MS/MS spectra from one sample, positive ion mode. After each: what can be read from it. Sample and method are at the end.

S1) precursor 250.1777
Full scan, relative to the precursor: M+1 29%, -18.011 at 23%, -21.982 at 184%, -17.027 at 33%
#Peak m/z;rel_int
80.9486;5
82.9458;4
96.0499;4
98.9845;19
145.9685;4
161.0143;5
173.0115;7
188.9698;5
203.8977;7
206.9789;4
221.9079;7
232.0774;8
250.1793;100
Ion formula C13H25NNaO2+; adduct and structure open. Another ion of the same compound would help confirm this. tR 779 s. Collision energy 32.

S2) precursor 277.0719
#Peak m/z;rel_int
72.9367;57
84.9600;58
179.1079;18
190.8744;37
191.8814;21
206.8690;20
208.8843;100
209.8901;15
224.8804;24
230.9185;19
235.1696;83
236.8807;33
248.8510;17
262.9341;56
Likely inorganic or metal-containing ion. Confidence 0.80. The spectrum may be mixed. tR 779 s. Collision energy 32.

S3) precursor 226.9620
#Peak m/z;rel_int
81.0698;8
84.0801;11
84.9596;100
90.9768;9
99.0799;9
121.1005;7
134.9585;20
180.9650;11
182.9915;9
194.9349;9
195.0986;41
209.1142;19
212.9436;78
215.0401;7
No confident formula. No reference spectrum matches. The spectrum may be mixed. tR 779 s. Collision energy 32.

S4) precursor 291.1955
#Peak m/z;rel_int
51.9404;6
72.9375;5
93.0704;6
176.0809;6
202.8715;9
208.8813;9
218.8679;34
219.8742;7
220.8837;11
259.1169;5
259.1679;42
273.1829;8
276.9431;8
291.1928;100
By mass alone: 93.0704 C7H9+. No confident formula. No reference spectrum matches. The spectrum may be mixed. tR 779 s. Collision energy 32.

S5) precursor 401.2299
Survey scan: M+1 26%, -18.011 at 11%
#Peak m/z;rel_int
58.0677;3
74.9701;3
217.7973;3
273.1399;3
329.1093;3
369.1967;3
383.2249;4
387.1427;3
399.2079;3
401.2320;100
Best ion formula, uncertain: C22H34NaO5+. This scan alone may not settle the call. tR 779 s. Collision energy 32.

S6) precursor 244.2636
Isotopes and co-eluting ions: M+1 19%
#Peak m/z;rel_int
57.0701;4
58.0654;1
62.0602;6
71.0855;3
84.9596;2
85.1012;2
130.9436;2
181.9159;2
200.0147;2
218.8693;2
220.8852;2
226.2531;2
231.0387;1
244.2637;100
Best ion formula, uncertain: C15H34NO+. tR 780 s. Collision energy 32.

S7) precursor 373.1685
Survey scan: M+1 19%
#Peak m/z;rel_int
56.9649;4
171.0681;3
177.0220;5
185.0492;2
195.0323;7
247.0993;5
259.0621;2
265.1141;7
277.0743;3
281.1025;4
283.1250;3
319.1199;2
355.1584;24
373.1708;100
Probably not a sample metabolite as such: calcium adduct ion, CaC17H32NO3Cl+. Confidence 0.55. tR 780 s. Collision energy 32.

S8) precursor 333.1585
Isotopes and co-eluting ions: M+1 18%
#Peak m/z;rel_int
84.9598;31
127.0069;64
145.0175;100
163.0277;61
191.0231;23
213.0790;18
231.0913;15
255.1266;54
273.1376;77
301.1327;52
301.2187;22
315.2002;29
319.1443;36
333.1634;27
Likely metal adduct ion. Confidence 0.63. tR 780 s. Collision energy 32.

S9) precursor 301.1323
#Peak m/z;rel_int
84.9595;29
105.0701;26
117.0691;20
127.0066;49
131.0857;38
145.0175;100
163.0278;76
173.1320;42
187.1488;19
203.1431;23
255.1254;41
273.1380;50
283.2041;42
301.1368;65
Losses from the precursor: CO to 273.1380. By mass alone: 131.0857 C10H11+, 105.0701 C8H9+. No confident formula. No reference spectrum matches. The spectrum may be mixed. tR 780 s. Collision energy 32.

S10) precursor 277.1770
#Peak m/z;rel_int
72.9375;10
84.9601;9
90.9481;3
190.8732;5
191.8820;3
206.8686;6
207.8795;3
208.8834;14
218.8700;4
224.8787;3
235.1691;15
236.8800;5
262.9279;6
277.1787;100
Likely inorganic or metal-containing ion. Confidence 0.80. The spectrum may be mixed. tR 780 s. Collision energy 32.

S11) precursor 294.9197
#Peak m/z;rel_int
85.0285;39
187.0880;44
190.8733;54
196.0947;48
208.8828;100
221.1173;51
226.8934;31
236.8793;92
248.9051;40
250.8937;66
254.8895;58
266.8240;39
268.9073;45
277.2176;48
Likely inorganic or metal-containing ion. This scan alone may not settle the call. Confidence 0.78. The spectrum may be mixed. tR 780 s. Collision energy 32.

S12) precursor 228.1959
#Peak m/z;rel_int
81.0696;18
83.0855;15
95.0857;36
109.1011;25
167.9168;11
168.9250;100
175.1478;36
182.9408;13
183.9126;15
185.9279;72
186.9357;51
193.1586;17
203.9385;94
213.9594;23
Ion formula C13H26NO2+; adduct and structure open. Another ion of the same compound would help confirm this. Much of the strong signal is not assigned to this ion. The spectrum may be mixed. tR 781 s. Collision energy 32.

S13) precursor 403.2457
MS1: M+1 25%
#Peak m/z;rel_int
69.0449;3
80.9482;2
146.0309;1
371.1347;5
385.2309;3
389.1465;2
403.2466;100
Ion formula C22H36NaO5+; adduct and structure open. This scan alone may not settle the call. tR 781 s. Collision energy 32.

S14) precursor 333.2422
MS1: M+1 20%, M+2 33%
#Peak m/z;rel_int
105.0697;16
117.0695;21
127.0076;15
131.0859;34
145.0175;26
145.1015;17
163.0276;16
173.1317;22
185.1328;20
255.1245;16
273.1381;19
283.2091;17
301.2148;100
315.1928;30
By mass alone: 145.1015 C11H13+, 131.0859 C10H11+, 117.0695 C9H9+, 105.0697 C8H9+. No confident formula. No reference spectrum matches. tR 781 s. Collision energy 32.

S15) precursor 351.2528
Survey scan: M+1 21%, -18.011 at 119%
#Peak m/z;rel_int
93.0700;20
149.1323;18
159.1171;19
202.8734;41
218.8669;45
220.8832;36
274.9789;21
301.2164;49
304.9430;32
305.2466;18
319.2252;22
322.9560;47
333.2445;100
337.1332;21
Ion formula C21H35O4+; adduct and structure open. tR 782 s. Collision energy 32.

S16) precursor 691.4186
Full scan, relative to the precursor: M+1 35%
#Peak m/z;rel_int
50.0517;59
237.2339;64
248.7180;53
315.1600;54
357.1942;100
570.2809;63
Best ion formula, uncertain: C40H60NaO8+. This scan alone may not settle the call. Much of the strong signal is not assigned to this ion. tR 782 s. Collision energy 32.

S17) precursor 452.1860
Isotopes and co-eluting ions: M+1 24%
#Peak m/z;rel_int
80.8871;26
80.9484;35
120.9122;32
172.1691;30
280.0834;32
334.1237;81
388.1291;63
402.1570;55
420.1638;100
Probably not a sample metabolite as such: iron adduct ion, FeC17H37N4O4Cl+. This scan alone may not settle the call. Confidence 0.74. tR 782 s. Collision energy 32.

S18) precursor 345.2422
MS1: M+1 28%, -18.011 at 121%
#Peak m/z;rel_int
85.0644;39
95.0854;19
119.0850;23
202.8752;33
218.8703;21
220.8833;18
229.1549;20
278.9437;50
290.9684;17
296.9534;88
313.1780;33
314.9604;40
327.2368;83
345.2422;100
Ion formula C22H33O3+; adduct and structure open. This scan alone may not settle the call. Much of the strong signal is not assigned to this ion. tR 782 s. Collision energy 32.

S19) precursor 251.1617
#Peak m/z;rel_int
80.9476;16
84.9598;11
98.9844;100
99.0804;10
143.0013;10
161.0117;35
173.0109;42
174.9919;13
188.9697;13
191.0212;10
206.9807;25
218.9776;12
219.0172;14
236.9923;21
By mass alone: 99.0804 C6H11O+. No confident formula. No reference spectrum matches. The spectrum may be mixed. tR 783 s. Collision energy 32.

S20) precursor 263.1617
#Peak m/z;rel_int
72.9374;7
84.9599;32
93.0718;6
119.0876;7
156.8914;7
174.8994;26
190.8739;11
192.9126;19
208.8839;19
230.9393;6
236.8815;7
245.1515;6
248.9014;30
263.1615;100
Likely inorganic or metal-containing ion. This scan alone may not settle the call. Confidence 0.78. The spectrum may be mixed. tR 783 s. Collision energy 32.

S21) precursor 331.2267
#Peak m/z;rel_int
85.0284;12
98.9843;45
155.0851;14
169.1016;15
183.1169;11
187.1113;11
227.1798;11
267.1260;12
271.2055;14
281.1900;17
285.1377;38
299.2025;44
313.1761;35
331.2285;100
Ion formula C21H31O3+; adduct and structure open. The spectrum may be mixed. tR 783 s. Collision energy 32.

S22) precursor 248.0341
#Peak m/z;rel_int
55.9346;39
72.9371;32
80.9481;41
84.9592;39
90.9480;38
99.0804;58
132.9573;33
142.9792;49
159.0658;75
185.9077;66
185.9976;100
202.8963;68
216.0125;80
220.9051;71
Likely inorganic or metal-containing ion. Confidence 0.80. tR 783 s. Collision energy 32.

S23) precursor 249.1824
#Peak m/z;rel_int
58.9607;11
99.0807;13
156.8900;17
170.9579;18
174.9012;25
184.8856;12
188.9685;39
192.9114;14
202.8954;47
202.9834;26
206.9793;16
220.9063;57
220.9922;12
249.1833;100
Likely inorganic or metal-containing ion. Confidence 0.80. The spectrum may be mixed. tR 783 s. Collision energy 32.

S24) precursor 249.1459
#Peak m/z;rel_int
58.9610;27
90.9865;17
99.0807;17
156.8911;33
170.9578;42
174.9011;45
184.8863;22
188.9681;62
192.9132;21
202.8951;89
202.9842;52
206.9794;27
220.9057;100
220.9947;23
Likely inorganic or metal-containing ion. Confidence 0.80. The spectrum may be mixed. tR 783 s. Collision energy 32.

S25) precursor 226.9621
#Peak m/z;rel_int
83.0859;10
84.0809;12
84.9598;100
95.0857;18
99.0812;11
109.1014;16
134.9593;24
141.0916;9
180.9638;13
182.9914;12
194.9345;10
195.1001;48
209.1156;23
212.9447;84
No confident formula. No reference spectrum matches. The spectrum may be mixed. tR 783 s. Collision energy 32.

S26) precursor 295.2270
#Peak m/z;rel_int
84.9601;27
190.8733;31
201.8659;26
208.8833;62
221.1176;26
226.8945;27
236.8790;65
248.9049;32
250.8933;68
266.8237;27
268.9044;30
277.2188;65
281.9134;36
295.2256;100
Best ion formula, uncertain: C18H31O3+. Much of the strong signal is not assigned to this ion. The spectrum may be mixed. tR 783 s. Collision energy 32.

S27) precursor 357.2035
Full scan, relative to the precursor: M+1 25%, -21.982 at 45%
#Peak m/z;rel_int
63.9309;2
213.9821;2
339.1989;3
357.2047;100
Best ion formula, uncertain: C20H30NaO4+. This scan alone may not settle the call. tR 784 s. Collision energy 32.

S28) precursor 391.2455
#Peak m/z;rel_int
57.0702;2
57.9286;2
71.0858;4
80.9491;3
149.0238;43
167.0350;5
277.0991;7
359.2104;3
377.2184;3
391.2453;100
C21H36NaO5+; most likely C21H36O5 as [M+Na]+. No structure assigned. Likely class: Fatty Acyls. This scan alone may not settle the call. Confidence 0.92. The spectrum may be mixed. tR 784 s. Collision energy 32.
Ranked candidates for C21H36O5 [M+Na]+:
- CCCCC(O)CC=CC1C(O)CC(=O)C1CCCCCCC(=O)OC: 10%
- Carboprost, CCCCCC(C)(O)C=CC1C(O)CC(O)C1CC=CCCCC(=O)O: 8%
- CCCC(C)(O)CC=CC1C(O)CC(=O)C1CCCCCCC(=O)OC: 4%
- CCCCC(C)(O)CC=CC1C(O)CC(=O)C1CCCCCC(=O)OC: 3%
- CCCCCC(O)C=CC1C(O)CC(=O)C1CCCCCCC(=O)OC: 3%
- none of these: 72%
Assigned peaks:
- 57.0702 = C4H9+
- 71.0858 = C5H11+
- 149.0238 = C8H5O3+
- 167.0350 = C8H7O4+
- 391.2453 = C21H36NaO5+ precursor

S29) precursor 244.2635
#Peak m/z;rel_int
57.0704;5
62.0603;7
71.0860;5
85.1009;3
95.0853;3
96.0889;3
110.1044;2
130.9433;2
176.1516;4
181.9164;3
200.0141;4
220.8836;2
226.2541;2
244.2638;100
Best ion formula, uncertain: C15H34NO+. The spectrum may be mixed. tR 784 s. Collision energy 32.

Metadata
Acquired on: Thermo Q Exactive HF-X Orbitrap
Study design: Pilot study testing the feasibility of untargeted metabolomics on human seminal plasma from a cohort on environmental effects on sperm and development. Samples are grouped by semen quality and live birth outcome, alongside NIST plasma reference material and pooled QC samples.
Run type: pooled QC
Run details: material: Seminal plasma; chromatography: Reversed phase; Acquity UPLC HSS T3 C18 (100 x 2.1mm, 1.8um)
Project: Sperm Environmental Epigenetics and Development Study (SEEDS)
